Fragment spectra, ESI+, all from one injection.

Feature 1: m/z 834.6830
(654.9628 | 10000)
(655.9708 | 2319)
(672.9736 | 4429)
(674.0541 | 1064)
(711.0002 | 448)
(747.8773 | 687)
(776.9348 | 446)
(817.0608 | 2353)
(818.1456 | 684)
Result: Ion formula C48H93NNaO8+; adduct and structure open. Another ion of the same compound would help confirm this. RT = 24.6 min

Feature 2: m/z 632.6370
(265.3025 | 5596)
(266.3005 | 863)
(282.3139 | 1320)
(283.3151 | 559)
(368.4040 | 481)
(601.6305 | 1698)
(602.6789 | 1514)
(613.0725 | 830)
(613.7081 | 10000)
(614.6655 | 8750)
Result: Likely inorganic or metal-containing ion. RT = 24.6 min

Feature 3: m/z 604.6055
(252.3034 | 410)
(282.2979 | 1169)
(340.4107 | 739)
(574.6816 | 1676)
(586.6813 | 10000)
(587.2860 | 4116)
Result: Likely inorganic or metal-containing ion. RT = 24.6 min

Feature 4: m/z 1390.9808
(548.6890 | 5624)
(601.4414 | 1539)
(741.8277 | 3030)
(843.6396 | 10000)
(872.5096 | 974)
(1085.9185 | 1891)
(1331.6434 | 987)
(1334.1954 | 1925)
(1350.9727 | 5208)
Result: Ion formula probably C75H142NO17P2+. This scan alone may not settle the call. RT = 24.7 min

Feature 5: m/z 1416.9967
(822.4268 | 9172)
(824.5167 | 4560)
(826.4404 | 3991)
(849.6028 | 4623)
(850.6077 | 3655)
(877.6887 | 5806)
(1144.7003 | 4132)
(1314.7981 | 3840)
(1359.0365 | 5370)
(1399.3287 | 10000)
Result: Ion formula probably C77H144NO17P2+. This scan alone may not settle the call. Much of the strong signal is not assigned to this ion. RT = 24.7 min

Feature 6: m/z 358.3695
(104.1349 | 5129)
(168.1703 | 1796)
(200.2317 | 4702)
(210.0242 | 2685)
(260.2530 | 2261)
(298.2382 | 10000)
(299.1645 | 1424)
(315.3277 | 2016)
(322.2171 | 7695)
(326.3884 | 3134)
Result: Ion formula C22H48NO2+; adduct and structure open. RT = 24.7 min

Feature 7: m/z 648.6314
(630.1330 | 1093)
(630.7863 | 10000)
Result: Ion formula C42H82NO3+; adduct and structure open. This scan alone may not settle the call. Much of the strong signal is not assigned to this ion. RT = 24.7 min

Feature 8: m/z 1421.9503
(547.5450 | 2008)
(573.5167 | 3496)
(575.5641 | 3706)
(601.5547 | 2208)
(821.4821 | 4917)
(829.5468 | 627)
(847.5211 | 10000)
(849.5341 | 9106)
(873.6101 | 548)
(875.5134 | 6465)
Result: Ion formula probably C77H140NaO17P2+. Another ion of the same compound would help confirm this. Much of the strong signal is not assigned to this ion. RT = 24.8 min

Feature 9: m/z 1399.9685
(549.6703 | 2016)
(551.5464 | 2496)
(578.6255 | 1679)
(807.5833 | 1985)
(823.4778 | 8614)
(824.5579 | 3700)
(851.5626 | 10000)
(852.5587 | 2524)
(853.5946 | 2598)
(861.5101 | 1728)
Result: Ion formula probably C77H141O17P2+. Another ion of the same compound would help confirm this. RT = 24.8 min

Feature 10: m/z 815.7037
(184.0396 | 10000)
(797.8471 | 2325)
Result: Ion formula C47H96N2O6P+; adduct and structure open. This scan alone may not settle the call. RT = 24.8 min

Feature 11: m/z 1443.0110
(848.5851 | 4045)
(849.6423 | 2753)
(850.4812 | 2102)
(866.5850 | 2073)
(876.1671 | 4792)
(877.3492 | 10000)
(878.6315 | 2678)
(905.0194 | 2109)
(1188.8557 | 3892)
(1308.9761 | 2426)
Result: Ion formula probably C79H146NO17P2+. Much of the strong signal is not assigned to this ion. RT = 24.8 min

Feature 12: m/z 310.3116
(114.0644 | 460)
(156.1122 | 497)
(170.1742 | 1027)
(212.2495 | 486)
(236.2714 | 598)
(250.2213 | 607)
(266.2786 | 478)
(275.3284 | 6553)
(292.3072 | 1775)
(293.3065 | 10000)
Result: Ion formula probably C20H40NO+. This scan alone may not settle the call. RT = 24.8 min

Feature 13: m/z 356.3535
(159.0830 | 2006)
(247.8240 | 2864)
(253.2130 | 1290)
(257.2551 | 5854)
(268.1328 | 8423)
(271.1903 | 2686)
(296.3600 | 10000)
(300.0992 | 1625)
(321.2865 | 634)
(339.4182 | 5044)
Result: Ion formula probably C22H46NO2+. Much of the strong signal is not assigned to this ion. RT = 24.9 min

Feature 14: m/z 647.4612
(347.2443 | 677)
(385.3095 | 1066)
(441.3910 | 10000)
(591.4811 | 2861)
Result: Ion formula C42H64O3P+; adduct and structure open. This scan alone may not settle the call. Much of the strong signal is not assigned to this ion. RT = 24.9 min

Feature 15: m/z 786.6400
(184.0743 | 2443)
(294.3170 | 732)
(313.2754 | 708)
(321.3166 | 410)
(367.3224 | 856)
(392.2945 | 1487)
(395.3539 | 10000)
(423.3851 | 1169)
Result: A weak lead: PE O-40:2, C45H88NO7P, [M+H]+. RT = 24.9 min.
Peak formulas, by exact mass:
  m/z 184.0743 C5H15NO4P+
  m/z 294.3170 C20H40N+
  m/z 313.2754 C19H37O3+
  m/z 321.3166 C22H41O+
  m/z 367.3224 C23H43O3+
  m/z 392.2945 C20H43NO4P+
  m/z 395.3539 C25H47O3+
  m/z 423.3851 C27H51O3+

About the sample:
Species: Homo sapiens
Instrument: LTQ Orbitrap Velos
Preparation in this study: Bligh-Dyer chloroform/methanol/water extraction with internal standards; reverse-phase CSH C18 LC-MS/MS on Velos Orbitrap, positive mode, 34 min gradient.
Run details: treatment: viral protein NSP13 plasmid; material: cells; strain: HEK293T; time: 48 h
Title: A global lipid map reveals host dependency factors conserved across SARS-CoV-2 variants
